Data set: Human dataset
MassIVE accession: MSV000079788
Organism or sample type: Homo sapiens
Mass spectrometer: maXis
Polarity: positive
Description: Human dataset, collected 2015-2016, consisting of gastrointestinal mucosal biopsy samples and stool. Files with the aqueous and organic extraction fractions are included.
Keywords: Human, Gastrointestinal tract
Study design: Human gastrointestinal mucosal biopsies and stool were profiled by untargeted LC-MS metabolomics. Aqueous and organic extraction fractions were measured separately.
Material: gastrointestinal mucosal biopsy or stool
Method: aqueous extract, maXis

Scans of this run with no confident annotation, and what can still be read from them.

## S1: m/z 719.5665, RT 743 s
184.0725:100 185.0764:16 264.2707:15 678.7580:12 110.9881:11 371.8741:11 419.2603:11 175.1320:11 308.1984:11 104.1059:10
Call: Best ion formula, uncertain: C39H80N2O7P+.
Annotated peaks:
  104.1059 = C5H14NO+
  175.1320 = C9H19O3+
  184.0725 = C5H15NO4P+
  264.2707 = C18H34N+
  308.1984 = C14H31NO4P+

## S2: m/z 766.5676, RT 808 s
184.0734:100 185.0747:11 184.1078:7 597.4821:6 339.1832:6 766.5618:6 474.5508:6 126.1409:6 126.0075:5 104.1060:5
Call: Best ion formula, uncertain: C44H81NO7P+.
Annotated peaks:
  104.1060 = C5H14NO+
  184.0734 = C5H15NO4P+
  597.4821 = C32H70O7P+ (C12H11N lost)

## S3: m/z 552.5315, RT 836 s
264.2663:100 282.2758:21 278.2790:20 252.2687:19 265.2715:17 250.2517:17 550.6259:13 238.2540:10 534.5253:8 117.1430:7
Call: The ion is C35H70NO3+.
